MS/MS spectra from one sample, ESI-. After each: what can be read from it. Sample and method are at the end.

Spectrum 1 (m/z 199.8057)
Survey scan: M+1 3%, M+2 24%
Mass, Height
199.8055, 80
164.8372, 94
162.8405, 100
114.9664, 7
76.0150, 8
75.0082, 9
Reads as inorganic or metal-containing ion. tR 489 s. CE 53.

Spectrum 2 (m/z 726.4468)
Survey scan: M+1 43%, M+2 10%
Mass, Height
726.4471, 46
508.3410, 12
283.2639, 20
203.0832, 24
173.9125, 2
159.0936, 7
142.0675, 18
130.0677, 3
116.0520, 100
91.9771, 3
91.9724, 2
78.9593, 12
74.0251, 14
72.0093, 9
Unassigned. tR 542 s. CE 53.

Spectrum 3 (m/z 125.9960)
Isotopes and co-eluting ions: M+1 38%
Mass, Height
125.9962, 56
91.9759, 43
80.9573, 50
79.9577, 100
Reads as inorganic or metal-containing ion. A better scan would help confirm this. tR 481 s. CE 53.

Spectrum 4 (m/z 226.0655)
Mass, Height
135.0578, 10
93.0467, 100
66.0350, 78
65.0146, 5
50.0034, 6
Ranked ion formulas (unconfirmed): C9H12N3O2S- (80% of fragment height). If C9H12N3O2S-: peaks explained: 135.0578 C7H7N2O-, 93.0467 C5H5N2-, 66.0350 C4H4N-, 65.0146 C3HN2-, 50.0034 C3N-. The spectrum may be mixed. tR 529 s. CE 53.

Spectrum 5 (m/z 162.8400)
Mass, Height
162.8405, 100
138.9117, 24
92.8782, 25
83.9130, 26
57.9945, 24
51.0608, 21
Reads as inorganic or metal-containing ion. The spectrum may be mixed. tR 386 s. CE 53.

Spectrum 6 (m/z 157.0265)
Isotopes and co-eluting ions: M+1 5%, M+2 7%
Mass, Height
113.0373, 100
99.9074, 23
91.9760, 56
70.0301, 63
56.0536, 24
Neutral losses: CO2 to 113.0373. tR 396 s. CE 53.

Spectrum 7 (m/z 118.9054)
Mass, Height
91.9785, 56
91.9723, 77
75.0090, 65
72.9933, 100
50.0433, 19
Not annotated. The spectrum may be mixed. tR 429 s. CE 53.

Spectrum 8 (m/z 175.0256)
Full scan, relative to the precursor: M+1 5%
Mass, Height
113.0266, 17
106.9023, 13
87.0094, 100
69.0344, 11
Tentative composition C6H7O6-. tR 591 s. CE 53.
Peaks:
  m/z 69.0344 C4H5O- (C2H2O5 lost)
  m/z 87.0094 C3H3O3- (C3H4O3 lost)

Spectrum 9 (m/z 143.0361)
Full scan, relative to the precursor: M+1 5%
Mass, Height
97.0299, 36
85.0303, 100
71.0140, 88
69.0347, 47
Tentative composition C6H7O4-. tR 595 s. CE 53.
Peaks:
  m/z 69.0347 C4H5O- (C2H2O3 lost)
  m/z 71.0140 C3H3O2- (C3H4O2 lost)
  m/z 85.0303 C4H5O2- (C2H2O2 lost)
  m/z 97.0299 C5H5O2- (CH2O2 lost)

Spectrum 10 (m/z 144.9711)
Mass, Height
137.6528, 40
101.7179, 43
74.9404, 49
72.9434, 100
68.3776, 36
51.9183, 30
Reads as inorganic or metal-containing ion. A better scan would help confirm this. tR 585 s. CE 53.

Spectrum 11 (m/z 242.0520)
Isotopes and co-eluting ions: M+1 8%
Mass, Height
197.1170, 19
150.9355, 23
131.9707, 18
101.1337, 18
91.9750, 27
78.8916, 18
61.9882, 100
Reads as inorganic or metal-containing ion. tR 598 s. CE 53.

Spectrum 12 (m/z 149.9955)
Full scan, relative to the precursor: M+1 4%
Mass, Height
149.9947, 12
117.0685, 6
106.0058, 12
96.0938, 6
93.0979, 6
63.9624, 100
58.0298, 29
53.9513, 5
Neutral losses: CO2 to 106.0058. tR 598 s. CE 53.

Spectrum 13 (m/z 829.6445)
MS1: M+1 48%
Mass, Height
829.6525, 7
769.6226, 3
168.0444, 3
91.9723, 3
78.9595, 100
Probably SM 40:2;O2, C45H89N2O6P, as [M+HCOO]-. A better scan would help confirm this. tR 532 s. CE 53.
Peaks:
  m/z 78.9595 O3P-
  m/z 829.6525 precursor

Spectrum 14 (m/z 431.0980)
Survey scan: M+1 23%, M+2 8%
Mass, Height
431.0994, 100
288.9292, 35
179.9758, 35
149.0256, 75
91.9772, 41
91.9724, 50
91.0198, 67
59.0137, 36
Tentative composition C21H19O10-. A better scan would help confirm this. tR 449 s. CE 53.
Peaks:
  m/z 59.0137 C2H3O2-
  m/z 149.0256 C8H5O3-
  m/z 431.0994 precursor

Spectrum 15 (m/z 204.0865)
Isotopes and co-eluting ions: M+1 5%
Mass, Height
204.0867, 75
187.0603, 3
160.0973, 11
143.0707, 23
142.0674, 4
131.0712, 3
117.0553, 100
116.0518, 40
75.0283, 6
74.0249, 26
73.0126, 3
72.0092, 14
Neutral losses: CO2 to 160.0973. tR 538 s. CE 53.

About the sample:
Source: Rattus norvegicus
Acquired on: Thermo Q Exactive Orbitrap
Study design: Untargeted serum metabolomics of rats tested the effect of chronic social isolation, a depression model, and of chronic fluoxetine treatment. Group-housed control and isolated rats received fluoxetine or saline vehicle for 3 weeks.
Run details: time: 3 weeks treatment; material: serum; treatment: fluoxetine; health: chronic social isolation (depression model); dose: 15 mg/kg/day
Title: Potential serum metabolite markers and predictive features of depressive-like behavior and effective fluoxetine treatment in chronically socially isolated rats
